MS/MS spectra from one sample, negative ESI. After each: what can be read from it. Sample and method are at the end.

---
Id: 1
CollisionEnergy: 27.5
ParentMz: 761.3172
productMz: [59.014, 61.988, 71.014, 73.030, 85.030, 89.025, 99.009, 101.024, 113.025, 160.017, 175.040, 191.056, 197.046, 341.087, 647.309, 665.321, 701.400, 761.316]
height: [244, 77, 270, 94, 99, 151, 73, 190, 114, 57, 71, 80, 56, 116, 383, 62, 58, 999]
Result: Small ions: 113.025 C5H5O3-, 101.024 C4H5O3-, 99.009 C4H3O3-, 89.025 C3H5O3-, 85.030 C4H5O2-, 73.030 C3H5O2-, 71.014 C3H3O2-, 59.014 C2H3O2-. Commonly read as 113.025 (hexuronic acid or hexose fragment), 89.025 (lactate), though other structures fit.

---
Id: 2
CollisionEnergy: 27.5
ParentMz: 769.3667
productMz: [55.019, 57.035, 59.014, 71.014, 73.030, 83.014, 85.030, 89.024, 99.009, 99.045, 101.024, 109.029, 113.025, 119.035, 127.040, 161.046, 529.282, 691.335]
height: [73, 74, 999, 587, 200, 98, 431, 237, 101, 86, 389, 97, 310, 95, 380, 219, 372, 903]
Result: Likely formula C37H56O14 ([M+HCOO]-, ion C38H57O16-).
Peak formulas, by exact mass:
- 55.019 C3H3O-
- 57.035 C3H5O-
- 59.014 C2H3O2-
- 71.014 C3H3O2-
- 73.030 C3H5O2-
- 83.014 C4H3O2-
- 85.030 C4H5O2-
- 89.024 C3H5O3-
- 99.009 C4H3O3-
- 99.045 C5H7O2-
- 101.024 C4H5O3-
- 109.029 C6H5O2-
- 113.025 C5H5O3-
- 119.035 C4H7O4-
- 127.040 C6H7O3-
- 161.046 C6H9O5-
- 529.282 C30H41O8-
- 691.335 C36H51O13-

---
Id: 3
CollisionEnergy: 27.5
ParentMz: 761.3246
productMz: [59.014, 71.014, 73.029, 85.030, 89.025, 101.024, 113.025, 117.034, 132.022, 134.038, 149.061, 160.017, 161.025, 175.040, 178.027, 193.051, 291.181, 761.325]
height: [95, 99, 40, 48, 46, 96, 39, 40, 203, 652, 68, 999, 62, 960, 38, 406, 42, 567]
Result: Small ions: 101.024 C4H5O3-, 71.014 C3H3O2-, 59.014 C2H3O2-.

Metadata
Organism listed for the study: Crataegus pinnatifida
MS platform: Q Exactive
Data set: Reference metabolome of Crataegus pinnatifida, several tissues, redundant spectra removed
